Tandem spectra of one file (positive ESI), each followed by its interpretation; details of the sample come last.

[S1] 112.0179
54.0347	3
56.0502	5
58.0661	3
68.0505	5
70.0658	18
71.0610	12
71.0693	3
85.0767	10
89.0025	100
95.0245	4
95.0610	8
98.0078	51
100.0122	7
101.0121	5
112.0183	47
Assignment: Not annotated. Elutes at 4.2 min.

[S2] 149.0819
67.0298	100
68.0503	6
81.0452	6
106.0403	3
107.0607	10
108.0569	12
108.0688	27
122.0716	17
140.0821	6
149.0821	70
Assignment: C7H9N4+; most likely C7H8N4 as [M+H]+. No structure assigned. Elutes at 5.1 min.
Structure candidates for C7H8N4 [M+H]+, most likely first: 15% (2,6-dimethylpyrimidin-4-yl)cyanamide, Cc1cc(NC#N)nc(C)n1; 10% 5,7-dimethyl-[1,2,4]triazolo[1,5-a]pyrimidine, Cc1cc(C)n2ncnc2n1; 5% 5,7-dimethyl-[1,2,4]triazolo[4,3-c]pyrimidine, Cc1cc2nncn2c(C)n1; 3% 5,7-Dimethyl-[1,2,4]triazolo[4,3-a]pyrimidine, Cc1cc(C)n2cnnc2n1; 67% not listed
Peaks: 149.0821 = C7H9N4+ precursor; 122.0716 = C6H8N3+ (loss of HCN); 108.0688 = C6H8N2+•; 108.0569 = C5H6N3+ (loss of C2H3N); 107.0607 = C6H7N2+ (loss of CH2N2); 81.0452 = C4H5N2+ (loss of C3H4N2); 68.0503 = C4H6N+ (loss of C3H3N3); 67.0298 = C3H3N2+ (loss of C4H6N2)

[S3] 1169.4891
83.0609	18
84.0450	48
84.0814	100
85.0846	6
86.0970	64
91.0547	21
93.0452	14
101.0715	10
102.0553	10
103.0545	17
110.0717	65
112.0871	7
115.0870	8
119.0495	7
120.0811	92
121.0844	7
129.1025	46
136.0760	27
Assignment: Small ions: 129.1025 C6H13N2O+, 120.0811 C8H10N+, 115.0870 C5H11N2O+, 112.0871 C5H10N3+, 110.0717 C5H8N3+, 103.0545 C8H7+, 102.0553 C4H8NO2+, 101.0715 C4H9N2O+, 93.0452 C5H5N2+, 91.0547 C7H7+, 86.0970 C5H12N+, 84.0814 C5H10N+, 84.0450 C4H6NO+, 83.0609 C4H7N2+. Often a marker: 120.0811 (phenylalanine immonium), 110.0717 (histidine immonium), 91.0547 (benzyl or tropylium); isomers are possible. Elutes at 6.0 min.

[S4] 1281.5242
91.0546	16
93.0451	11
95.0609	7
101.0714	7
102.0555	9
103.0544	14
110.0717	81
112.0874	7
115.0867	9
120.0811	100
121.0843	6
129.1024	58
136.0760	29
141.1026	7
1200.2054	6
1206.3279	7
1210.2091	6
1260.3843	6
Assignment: Small ions: 120.0811 C8H10N+, 115.0867 C5H11N2O+, 112.0874 C5H10N3+, 110.0717 C5H8N3+, 103.0544 C8H7+, 102.0555 C4H8NO2+, 101.0714 C4H9N2O+, 95.0609 C5H7N2+, 93.0451 C5H5N2+, 91.0546 C7H7+. Often a marker: 120.0811 (phenylalanine immonium), 110.0717 (histidine immonium), 91.0546 (benzyl or tropylium); isomers are possible. Elutes at 6.0 min.

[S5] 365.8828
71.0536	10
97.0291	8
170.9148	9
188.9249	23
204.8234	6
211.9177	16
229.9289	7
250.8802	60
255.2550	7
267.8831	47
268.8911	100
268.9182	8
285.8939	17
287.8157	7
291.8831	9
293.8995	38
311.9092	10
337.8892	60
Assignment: Reads as inorganic or metal-containing ion. Elutes at 6.5 min.

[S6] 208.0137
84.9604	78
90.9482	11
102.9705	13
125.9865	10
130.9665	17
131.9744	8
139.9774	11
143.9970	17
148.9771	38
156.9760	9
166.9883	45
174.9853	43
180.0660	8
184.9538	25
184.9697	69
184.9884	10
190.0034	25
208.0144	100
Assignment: Reads as inorganic or metal-containing ion. Elutes at 6.8 min.

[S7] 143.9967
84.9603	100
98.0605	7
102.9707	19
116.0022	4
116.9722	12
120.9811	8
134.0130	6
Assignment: Reads as inorganic or metal-containing ion. Elutes at 7.5 min.

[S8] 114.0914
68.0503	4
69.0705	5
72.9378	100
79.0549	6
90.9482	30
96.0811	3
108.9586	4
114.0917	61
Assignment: Ion formula probably C6H12NO+. Much of the strong signal is not assigned to this ion. Elutes at 7.5 min.

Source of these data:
Sample origin: Mus musculus
Acquired on: Q Exactive Plus
Extract: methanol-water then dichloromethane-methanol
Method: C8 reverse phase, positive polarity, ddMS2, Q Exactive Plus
Material: lung tissue
Health: influenza
Latitude and longitude as deposited: 35.19 N, 97.44 W
Treatment: influenza A virus infection
Project: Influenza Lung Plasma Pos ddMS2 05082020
